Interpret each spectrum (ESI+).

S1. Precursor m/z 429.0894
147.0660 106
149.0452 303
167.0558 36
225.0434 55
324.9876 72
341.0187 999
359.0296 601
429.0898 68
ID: Reads as siloxane background ion. Retention 824 s.

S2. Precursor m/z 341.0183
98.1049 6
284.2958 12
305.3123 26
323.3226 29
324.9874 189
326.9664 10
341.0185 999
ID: Candidate ion formulas, none certain: C14H14ClN2O2S2+, score 0.72; C12H10N2O8P+, score 0.08. If right, neutral C14H13ClN2O2S2, [M+H]+. Retention 826 s.

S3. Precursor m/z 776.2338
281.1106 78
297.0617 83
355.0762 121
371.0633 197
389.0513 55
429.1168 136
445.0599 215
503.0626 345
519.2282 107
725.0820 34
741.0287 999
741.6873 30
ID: Reads as siloxane background ion. This scan alone may not settle the call. Retention 828 s.

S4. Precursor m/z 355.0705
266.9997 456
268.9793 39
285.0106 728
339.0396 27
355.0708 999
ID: Reads as siloxane background ion. Retention 829 s.

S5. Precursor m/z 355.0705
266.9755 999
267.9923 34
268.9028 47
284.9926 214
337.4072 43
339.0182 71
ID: Reads as siloxane background ion. This scan alone may not settle the call. Retention 829 s.

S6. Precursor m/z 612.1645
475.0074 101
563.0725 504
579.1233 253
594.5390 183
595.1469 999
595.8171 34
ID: Reads as siloxane background ion. This scan alone may not settle the call. Retention 837 s.

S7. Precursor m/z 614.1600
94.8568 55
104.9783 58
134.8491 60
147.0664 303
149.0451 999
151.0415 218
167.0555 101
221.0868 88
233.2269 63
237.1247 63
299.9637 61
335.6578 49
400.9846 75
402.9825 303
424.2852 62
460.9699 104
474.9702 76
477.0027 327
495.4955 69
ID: Reads as siloxane background ion. Retention 839 s.

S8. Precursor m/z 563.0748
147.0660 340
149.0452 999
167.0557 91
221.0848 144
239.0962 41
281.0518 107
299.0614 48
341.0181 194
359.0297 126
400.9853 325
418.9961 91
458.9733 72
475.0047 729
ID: Reads as siloxane background ion. Retention 839 s.

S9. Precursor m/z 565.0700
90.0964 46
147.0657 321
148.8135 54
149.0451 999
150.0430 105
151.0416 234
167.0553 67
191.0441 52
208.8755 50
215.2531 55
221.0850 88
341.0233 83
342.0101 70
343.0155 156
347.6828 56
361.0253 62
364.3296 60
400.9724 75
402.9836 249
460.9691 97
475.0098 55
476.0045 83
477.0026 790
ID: Reads as siloxane background ion. Retention 842 s.

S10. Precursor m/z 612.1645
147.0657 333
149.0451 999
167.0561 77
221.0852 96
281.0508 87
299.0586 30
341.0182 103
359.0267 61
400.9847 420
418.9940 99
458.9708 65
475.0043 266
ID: Reads as siloxane background ion. Retention 844 s.

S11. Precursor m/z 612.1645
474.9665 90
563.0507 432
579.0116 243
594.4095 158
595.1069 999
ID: Reads as siloxane background ion. This scan alone may not settle the call. Retention 845 s.

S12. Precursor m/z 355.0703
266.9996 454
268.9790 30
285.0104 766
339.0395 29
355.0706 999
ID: Reads as siloxane background ion. Retention 849 s.

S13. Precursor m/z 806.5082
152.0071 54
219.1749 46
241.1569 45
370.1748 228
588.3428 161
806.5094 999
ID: Tentatively CC(C)Cc1cc(Cn2c(=O)n(Cc3cc(CC(C)C)c(O)c(C(C)(C)C)c3)c(=O)n(Cc3cc(CC(C)C)c(O)c(C(C)(C)C)c3)c2=O)cc(C(C)(C)C)c1O or a related isomer (C48H69N3O6, [M+Na]+). Retention 851 s.
Fragment ions: 806.5094 = precursor | 370.1748 = C18H25N3NaO4+ | 241.1569 = C15H22NaO+ | 219.1749 = C15H23O+ | 152.0071 = C3H3N3NaO3+
Ranked candidates for C48H69N3O6 [M+Na]+: Irganox 3114, CC(C)(C)c1cc(Cn2c(=O)n(Cc3cc(C(C)(C)C)c(O)c(C(C)(C)C)c3)c(=O)n(Cc3cc(C(C)(C)C)c(O)c(C(C)(C)C)c3)c2=O)cc(C(C)(C)C)c1O: 0.30 | CC(C)Cc1cc(Cn2c(=O)n(Cc3cc(CC(C)C)c(O)c(C(C)(C)C)c3)c(=O)n(Cc3cc(CC(C)C)c(O)c(C(C)(C)C)c3)c2=O)cc(C(C)(C)C)c1O: 0.03 | none of these: 0.67

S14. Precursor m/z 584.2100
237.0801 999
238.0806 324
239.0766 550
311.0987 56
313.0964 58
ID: Candidate ion formulas, none certain: C28H35NNaO11+, score 0.35. Retention 857 s.

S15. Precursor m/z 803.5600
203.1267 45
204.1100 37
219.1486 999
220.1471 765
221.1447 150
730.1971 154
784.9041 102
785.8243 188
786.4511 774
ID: Tentatively Irganox 3114, CC(C)(C)c1cc(Cn2c(=O)n(Cc3cc(C(C)(C)C)c(O)c(C(C)(C)C)c3)c(=O)n(Cc3cc(C(C)(C)C)c(O)c(C(C)(C)C)c3)c2=O)cc(C(C)(C)C)c1O (C48H69N3O6, [M+NH4]+). The selected precursor is its M+2 isotope peak. Retention 860 s.

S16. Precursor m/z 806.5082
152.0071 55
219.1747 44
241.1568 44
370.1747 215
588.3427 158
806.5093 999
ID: Tentatively CC(C)Cc1cc(Cn2c(=O)n(Cc3cc(CC(C)C)c(O)c(C(C)(C)C)c3)c(=O)n(Cc3cc(CC(C)C)c(O)c(C(C)(C)C)c3)c2=O)cc(C(C)(C)C)c1O or a related isomer (C48H69N3O6, [M+Na]+). Likely class: Benzene and substituted derivatives. Retention 860 s.
Fragment ions: 806.5093 = precursor | 370.1747 = C18H25N3NaO4+ | 241.1568 = C15H22NaO+ | 219.1747 = C15H23O+ | 152.0071 = C3H3N3NaO3+
Ranked candidates for C48H69N3O6 [M+Na]+: Irganox 3114, CC(C)(C)c1cc(Cn2c(=O)n(Cc3cc(C(C)(C)C)c(O)c(C(C)(C)C)c3)c(=O)n(Cc3cc(C(C)(C)C)c(O)c(C(C)(C)C)c3)c2=O)cc(C(C)(C)C)c1O: 0.30 | CC(C)Cc1cc(Cn2c(=O)n(Cc3cc(CC(C)C)c(O)c(C(C)(C)C)c3)c(=O)n(Cc3cc(CC(C)C)c(O)c(C(C)(C)C)c3)c2=O)cc(C(C)(C)C)c1O: 0.03 | none of these: 0.67

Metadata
Sample origin: Homo sapiens
Mass spectrometer: LTQ Velos ETD
Preparation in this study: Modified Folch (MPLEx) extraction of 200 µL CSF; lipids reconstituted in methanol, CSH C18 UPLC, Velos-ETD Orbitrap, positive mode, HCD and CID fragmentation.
Method: lipidomics LC-MS/MS positive mode
Clinical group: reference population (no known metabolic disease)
Material: cerebrospinal fluid
Data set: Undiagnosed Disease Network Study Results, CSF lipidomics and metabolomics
